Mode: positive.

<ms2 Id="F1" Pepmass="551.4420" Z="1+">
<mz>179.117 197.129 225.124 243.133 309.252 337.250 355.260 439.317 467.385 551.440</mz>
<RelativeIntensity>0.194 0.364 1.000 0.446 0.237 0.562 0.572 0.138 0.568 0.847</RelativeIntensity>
<assignment>"" "C10H17N2O2+" "C11H17N2O3+" "" "" "C19H33N2O3+" "C19H35N2O4+ (loss of C13H24O)" "C24H43N2O5+ (loss of C8H16)" "C27H51N2O4+ (loss of C5H8O)" "precursor"</assignment>
</ms2>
Best ion formula, uncertain: C32H59N2O5+. Class: Carboxylic acids and derivatives. Confidence 0.76. RT 6.0 min.

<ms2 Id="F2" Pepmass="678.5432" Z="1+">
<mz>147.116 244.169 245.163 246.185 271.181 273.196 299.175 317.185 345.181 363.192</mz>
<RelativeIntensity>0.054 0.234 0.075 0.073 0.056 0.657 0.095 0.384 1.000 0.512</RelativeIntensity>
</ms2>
Formula candidates: C39H72N3O6+ (score 0.10, explains 77%). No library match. RT 6.1 min.

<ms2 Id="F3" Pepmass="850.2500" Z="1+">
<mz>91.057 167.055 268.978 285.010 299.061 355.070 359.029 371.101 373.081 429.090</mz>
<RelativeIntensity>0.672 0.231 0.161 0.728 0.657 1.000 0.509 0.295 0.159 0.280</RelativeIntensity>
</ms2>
Reads as siloxane background ion. Confidence 0.95. RT 6.6 min.

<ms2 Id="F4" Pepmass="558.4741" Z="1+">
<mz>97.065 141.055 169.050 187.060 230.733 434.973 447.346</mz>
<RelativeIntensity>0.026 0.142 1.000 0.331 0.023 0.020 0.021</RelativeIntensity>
<assignment>"" "C7H9O3+" "C8H9O4+" "C8H11O5+" "" "" ""</assignment>
</ms2>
Likely formula C32H60O6 ([M+NH4]+, ion C32H64NO6+). Confidence 0.84. RT 6.7 min.

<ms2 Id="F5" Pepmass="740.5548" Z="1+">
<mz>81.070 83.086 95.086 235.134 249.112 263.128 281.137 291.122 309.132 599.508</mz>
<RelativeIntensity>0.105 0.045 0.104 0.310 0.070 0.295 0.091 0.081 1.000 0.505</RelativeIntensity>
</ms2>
Low-mass fragments fit 95.086 C7H11+, 81.070 C6H9+. No formula scored well. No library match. RT 6.9 min.

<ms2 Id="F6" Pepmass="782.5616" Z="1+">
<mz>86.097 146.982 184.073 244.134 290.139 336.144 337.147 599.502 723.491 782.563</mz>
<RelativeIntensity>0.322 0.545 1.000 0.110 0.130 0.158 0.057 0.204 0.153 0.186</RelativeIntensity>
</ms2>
Tentatively the lipid PC 36:5 (C44H78NO8P, [M+H]+). What was isolated is the M+2 isotope of that ion. Confidence 0.52. RT 7.1 min.

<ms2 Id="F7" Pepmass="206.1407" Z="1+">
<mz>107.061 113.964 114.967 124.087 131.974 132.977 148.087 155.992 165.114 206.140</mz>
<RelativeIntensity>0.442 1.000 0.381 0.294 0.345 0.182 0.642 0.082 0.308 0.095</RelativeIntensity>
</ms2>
The ion is C10H16N5+. Another ion of the same compound would help confirm this. Some main peaks are unassigned, so the spectrum may be mixed. RT 7.7 min.

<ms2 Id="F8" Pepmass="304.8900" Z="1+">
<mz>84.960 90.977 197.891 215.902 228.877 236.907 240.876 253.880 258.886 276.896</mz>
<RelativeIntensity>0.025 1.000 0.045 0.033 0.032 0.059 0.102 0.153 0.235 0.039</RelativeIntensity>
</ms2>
Reads as inorganic or metal-containing ion. Confidence 0.80. RT 7.8 min.

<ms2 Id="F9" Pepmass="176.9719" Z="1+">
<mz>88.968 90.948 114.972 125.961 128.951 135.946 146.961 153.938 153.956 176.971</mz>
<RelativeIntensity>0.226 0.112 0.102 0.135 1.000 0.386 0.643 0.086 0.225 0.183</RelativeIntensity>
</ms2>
Reads as inorganic or metal-containing ion. Confidence 0.80. RT 7.9 min.

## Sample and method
Mass spectrometer: Q-Exactive
Run type: blank
Data set: Corn Time Laps II
